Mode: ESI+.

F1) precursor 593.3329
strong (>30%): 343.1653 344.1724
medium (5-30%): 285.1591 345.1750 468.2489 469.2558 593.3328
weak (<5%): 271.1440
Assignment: C33H45N4O6+; most likely C33H44N4O6 as [M+H]+. No structure assigned. Likely class: Tetrapyrroles and derivatives. Estimated probability 0.74. RT 232 s.
Structure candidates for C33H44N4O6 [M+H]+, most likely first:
- CCC1=C(C)C(Cc2[nH]c(C=C3N=C(CC4NC(=O)C(C)C4CC)C(C)=C3CCC(=O)O)c(CCC(=O)O)c2C)NC1=O (in silico) (0.16)
- something else (0.84)
Fragment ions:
- 285.1591 = C17H21N2O2+
- 343.1653 = C19H23N2O4+
- 344.1724 = C19H24N2O4+•
- 468.2489 = C26H34N3O5+
- 593.3328 = C33H45N4O6+ precursor

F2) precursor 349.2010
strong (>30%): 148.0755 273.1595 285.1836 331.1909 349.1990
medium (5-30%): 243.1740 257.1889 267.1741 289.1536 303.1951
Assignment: C20H29O5+; most likely C20H28O5 as [M+H]+. No structure assigned. Estimated probability 0.96. RT 232 s.
Structure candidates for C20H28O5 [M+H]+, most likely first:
- Gibberellin A53, C=C1CC23CC1(O)CCC2C1(C)CCCC(C)(C(=O)O)C1C3C(=O)O (0.08)
- C=C1CC(=O)C2C(C)(C(=O)O)CCCC2(C)C1CCC(C)=CC(=O)O (0.03)
- something else (0.89)
Fragment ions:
- 243.1740 = C17H23O+
- 257.1889 = C18H25O+ (C2H4O4 lost)
- 267.1741 = C19H23O+ (CH6O4 lost)
- 285.1836 = C19H25O2+ (CH2O2 + H2O lost)
- 303.1951 = C19H27O3+ (CH2O2 lost)
- 331.1909 = C20H27O4+ (H2O lost)
- 349.1990 = C20H29O5+ precursor

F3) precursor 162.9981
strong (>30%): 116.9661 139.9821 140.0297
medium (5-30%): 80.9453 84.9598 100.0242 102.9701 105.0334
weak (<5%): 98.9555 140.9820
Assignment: Likely inorganic or metal-containing ion. Estimated probability 0.80. RT 234 s.

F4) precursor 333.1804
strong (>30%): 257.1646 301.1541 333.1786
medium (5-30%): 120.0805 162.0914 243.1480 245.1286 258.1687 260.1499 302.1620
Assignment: Mass differences fit CH4O to 301.1541. Ranked ion formulas (unconfirmed): C18H25N2O4+ (79% of fragment height). The first would be C18H24N2O4 as [M+H]+. If C18H25N2O4+: assigned ions: 301.1541 C17H21N2O3+, 257.1646 C16H21N2O+, 245.1286 C14H17N2O2+, 243.1480 C15H19N2O+, 162.0914 C10H12NO+, 120.0805 C8H10N+. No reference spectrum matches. RT 234 s.

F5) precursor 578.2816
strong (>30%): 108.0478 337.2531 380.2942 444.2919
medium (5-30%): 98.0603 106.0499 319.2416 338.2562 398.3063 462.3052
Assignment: Small ions: 106.0499 C3H8NO3+, 98.0603 C5H8NO+. No confident formula. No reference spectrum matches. RT 237 s.

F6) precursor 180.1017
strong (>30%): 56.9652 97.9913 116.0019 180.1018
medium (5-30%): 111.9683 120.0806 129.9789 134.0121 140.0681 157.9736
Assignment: Ion formula C10H14NO2+; adduct and structure open. This scan alone may not settle the call. Much of the strong signal is not assigned to this ion. RT 237 s.

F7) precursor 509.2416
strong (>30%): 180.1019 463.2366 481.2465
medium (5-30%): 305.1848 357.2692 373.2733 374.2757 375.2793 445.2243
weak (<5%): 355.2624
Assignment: Mass differences fit CO to 481.2465, CH2O2 to 463.2366. No confident formula. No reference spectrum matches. RT 239 s.

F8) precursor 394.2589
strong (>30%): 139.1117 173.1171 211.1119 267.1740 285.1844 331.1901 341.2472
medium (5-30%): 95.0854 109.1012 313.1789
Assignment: Ion formula C22H36NO5+; adduct and structure open. This scan alone may not settle the call. Estimated probability 0.95. RT 240 s.
Fragment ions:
- 95.0854 = C7H11+
- 109.1012 = C8H13+
- 139.1117 = C9H15O+
- 173.1171 = C9H17O3+
- 211.1119 = C15H15O+
- 267.1740 = C19H23O+
- 285.1844 = C19H25O2+
- 313.1789 = C20H25O3+ (C2H11NO2 lost)
- 331.1901 = C20H27O4+ (C2H9NO lost)

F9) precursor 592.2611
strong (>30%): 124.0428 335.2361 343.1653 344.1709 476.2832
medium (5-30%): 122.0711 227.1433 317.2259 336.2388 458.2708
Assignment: Ion formula probably C26H42NO14+. This spectrum alone may not be enough to confirm it. Estimated probability 0.58. RT 241 s.
Fragment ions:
- 227.1433 = C16H19O+
- 317.2259 = C24H29+
- 335.2361 = C24H31O+
- 344.1709 = C16H26NO7+
- 476.2832 = C23H42NO9+

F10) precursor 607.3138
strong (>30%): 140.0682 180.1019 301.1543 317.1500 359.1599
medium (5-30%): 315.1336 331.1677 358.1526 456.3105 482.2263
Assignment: C33H43N4O7+; most likely C33H42N4O7 as [M+H]+. No structure assigned. Likely class: Tetrapyrroles and derivatives. This scan alone may not settle the call. Estimated probability 0.85. RT 242 s.
Fragment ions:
- 180.1019 = C10H14NO2+
- 301.1543 = C17H21N2O3+
- 315.1336 = C17H19N2O4+
- 317.1500 = C17H21N2O4+
- 359.1599 = C19H23N2O5+
- 482.2263 = C26H32N3O6+

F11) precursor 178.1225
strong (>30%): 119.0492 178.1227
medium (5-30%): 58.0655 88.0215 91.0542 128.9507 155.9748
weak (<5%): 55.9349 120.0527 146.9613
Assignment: Ion formula C11H16NO+; adduct and structure open. This scan alone may not settle the call. Estimated probability 0.98. RT 242 s.
Structure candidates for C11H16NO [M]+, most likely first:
- (2-formylphenyl)methyl-trimethylazanium, C[N+](C)(C)Cc1ccccc1C=O (0.25)
- trimethyl(phenacyl)azanium, C[N+](C)(C)CC(=O)c1ccccc1 (0.15)
- (3-formylphenyl)methyl-trimethylazanium, C[N+](C)(C)Cc1cccc(C=O)c1 (0.09)
- (4-formylphenyl)methyl-trimethylazanium, C[N+](C)(C)Cc1ccc(C=O)cc1 (0.06)
- something else (0.45)
Fragment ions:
- 58.0655 = C3H8N+
- 91.0542 = C7H7+ (C4H9NO lost)
- 119.0492 = C8H7O+ (C3H9N lost)
- 178.1227 = C11H16NO+ precursor

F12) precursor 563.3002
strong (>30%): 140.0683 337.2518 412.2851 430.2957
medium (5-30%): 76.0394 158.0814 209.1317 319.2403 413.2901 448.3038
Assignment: Ion formula C26H47N2O9S+; adduct and structure open. RT 243 s.

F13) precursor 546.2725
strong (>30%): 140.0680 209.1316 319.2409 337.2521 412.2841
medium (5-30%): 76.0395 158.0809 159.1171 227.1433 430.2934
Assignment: Ion formula C26H44NO9S+; adduct and structure open. Likely class: Steroids and steroid derivatives. Estimated probability 0.98. RT 243 s.
Fragment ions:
- 76.0395 = C2H6NO2+
- 158.0809 = C7H12NO3+
- 159.1171 = C12H15+
- 209.1316 = C16H17+
- 227.1433 = C16H19O+
- 319.2409 = C24H31+
- 337.2521 = C24H33O+

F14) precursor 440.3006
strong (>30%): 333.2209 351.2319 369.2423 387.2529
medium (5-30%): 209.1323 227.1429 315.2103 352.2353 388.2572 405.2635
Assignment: C24H42NO6+; most likely C24H38O6 as [M+NH4]+. No structure assigned. Likely class: Steroids and steroid derivatives. Estimated probability 0.90. RT 244 s.
Structure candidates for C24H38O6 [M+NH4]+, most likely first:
- CC(CCC(=O)O)C1CCC2C3C(=O)C(O)C4CC(O)CCC4(C)C3CC(O)C12C (0.15)
- CC(CCC(=O)O)C1CCC2C3C(O)CC4CC(O)CCC4(C)C3C(=O)C(O)C12C (0.11)
- CC(CCC(=O)O)C1CCC2C3C(O)CC4CC(=O)C(O)CC4(C)C3CC(O)C12C (0.05)
- something else (0.69)
Fragment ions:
- 209.1323 = C16H17+
- 227.1429 = C16H19O+
- 351.2319 = C24H31O2+ (H11NO4 lost)
- 369.2423 = C24H33O3+ (H9NO3 lost)
- 387.2529 = C24H35O4+ (2 H2O + NH3 lost)
- 405.2635 = C24H37O5+ (H2O + NH3 lost)

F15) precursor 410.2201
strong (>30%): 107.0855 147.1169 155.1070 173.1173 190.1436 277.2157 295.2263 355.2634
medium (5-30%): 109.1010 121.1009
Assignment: Ion formula C18H36NO7S+; adduct and structure open. Estimated probability 0.90. RT 244 s.
Fragment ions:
- 107.0855 = C8H11+
- 109.1010 = C8H13+
- 121.1009 = C9H13+
- 147.1169 = C11H15+
- 155.1070 = C9H15O2+
- 173.1173 = C9H17O3+
- 190.1436 = C9H20NO3+

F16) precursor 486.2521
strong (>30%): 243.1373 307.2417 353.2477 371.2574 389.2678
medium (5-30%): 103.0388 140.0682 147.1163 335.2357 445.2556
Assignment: C24H40NO7S+; most likely C24H36O7S as [M+NH4]+. No structure assigned. RT 245 s.

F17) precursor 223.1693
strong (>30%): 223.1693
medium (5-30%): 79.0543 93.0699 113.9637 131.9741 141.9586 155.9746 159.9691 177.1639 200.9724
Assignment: Ion formula C14H23O2+; adduct and structure open. This scan alone may not settle the call. RT 246 s.

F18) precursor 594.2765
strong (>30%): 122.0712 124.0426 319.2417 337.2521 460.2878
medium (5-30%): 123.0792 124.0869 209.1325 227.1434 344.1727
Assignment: Small ions: 124.0869 C6H10N3+, 122.0712 C6H8N3+. No confident formula. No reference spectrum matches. RT 248 s.

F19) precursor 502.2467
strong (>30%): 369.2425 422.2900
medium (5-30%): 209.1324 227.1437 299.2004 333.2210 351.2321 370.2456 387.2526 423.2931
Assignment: Ion formula C24H40NO8S+; adduct and structure open. RT 249 s.

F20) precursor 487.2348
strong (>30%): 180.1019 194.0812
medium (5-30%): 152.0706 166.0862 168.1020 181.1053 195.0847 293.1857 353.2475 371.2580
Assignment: Ion formula probably C24H39O8S+. This scan alone may not settle the call. Much of the strong signal is not assigned to this ion. RT 255 s.

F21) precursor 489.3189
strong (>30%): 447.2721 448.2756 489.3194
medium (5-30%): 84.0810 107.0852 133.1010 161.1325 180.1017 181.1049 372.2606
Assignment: Ion formula probably C27H46NaO6+. Estimated probability 0.55. RT 256 s.
Fragment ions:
- 107.0852 = C8H11+
- 133.1010 = C10H13+
- 161.1325 = C12H17+
- 447.2721 = C24H40NaO6+ (C3H6 lost)
- 489.3194 = C27H46NaO6+ precursor

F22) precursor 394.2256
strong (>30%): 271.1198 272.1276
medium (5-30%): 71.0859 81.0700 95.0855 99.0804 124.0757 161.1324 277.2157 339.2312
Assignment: Small ions: 161.1324 C12H17+, 124.0757 C7H10NO+, 99.0804 C6H11O+, 95.0855 C7H11+, 81.0700 C6H9+, 71.0859 C5H11+. Ranked ion formulas (unconfirmed): C21H33ClN3O2+ (97% of fragment height). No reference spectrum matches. RT 257 s.

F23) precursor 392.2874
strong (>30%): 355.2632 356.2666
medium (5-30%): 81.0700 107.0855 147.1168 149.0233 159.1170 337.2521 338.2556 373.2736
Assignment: Likely 12-Ketolithocholic acid, CC(CCC(=O)O)C1CCC2C3CCC4CC(O)CCC4(C)C3CC(=O)C12C or a close isomer (C24H38O4, [M+H]+). Likely class: Steroids and steroid derivatives. The selected precursor is its M+1 isotope peak. Estimated probability 0.78. RT 258 s.

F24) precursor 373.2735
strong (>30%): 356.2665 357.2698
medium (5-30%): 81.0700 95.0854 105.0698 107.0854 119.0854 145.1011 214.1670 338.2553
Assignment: Ion formula probably C24H37O3+. Possibly formed in the source. Much of the strong signal is not assigned to this ion. RT 259 s.

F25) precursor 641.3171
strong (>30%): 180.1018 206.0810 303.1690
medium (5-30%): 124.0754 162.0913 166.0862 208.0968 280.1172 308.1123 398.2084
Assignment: Ion formula probably C33H45N4O9+. Another ion of the same compound would help confirm this. Estimated probability 0.55. RT 260 s.
Fragment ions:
- 124.0754 = C7H10NO+
- 162.0913 = C10H12NO+
- 166.0862 = C9H12NO2+
- 180.1018 = C10H14NO2+
- 206.0810 = C11H12NO3+
- 208.0968 = C11H14NO3+
- 280.1172 = C14H18NO5+
- 303.1690 = C17H23N2O3+
- 308.1123 = C15H18NO6+
- 398.2084 = C22H28N3O4+

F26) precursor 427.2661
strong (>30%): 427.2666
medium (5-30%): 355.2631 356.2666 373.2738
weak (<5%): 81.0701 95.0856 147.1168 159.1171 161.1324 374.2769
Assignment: Ion formula C21H40NaO7+; adduct and structure open. Another ion of the same compound would help confirm this. RT 261 s.

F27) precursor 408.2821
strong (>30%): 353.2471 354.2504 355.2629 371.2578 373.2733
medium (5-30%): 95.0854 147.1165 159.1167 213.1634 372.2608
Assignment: Ion formula C24H39O5+; adduct and structure open. Likely class: Steroids and steroid derivatives. The selected precursor is its M+1 isotope peak. Estimated probability 0.96. RT 265 s.

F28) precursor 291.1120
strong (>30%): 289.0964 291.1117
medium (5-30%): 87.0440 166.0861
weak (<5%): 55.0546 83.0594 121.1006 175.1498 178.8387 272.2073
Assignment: Ranked ion formulas (unconfirmed): C18H15N2O2+ (65% of fragment height). The first would be C18H14N2O2 as [M+H]+. If C18H15N2O2+: peaks explained: 87.0440 C4H7O2+, 55.0546 C4H7+. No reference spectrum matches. RT 265 s.

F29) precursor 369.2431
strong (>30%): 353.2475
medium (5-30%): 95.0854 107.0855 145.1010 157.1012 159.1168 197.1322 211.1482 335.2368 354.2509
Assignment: Ion formula C24H33O3+; adduct and structure open. Possibly formed in the source. RT 265 s.

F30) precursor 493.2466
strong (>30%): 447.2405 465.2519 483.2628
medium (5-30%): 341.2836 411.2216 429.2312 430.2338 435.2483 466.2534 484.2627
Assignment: Mass differences fit CO to 465.2519, CH2O2 to 447.2405, CH2O2 + H2O to 429.2312. No confident formula. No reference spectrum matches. RT 266 s.

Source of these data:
Species: Mus musculus
Acquired on: Q Exactive
Preparation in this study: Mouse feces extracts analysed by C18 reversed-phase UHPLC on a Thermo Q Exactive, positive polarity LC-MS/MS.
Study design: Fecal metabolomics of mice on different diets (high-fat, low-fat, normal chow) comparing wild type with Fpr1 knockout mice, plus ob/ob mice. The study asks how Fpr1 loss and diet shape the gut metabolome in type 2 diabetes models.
Medium: high-fat diet
Material: feces
Genotype: Fpr1 knockout
Project: SEED - Fpr1
Tags: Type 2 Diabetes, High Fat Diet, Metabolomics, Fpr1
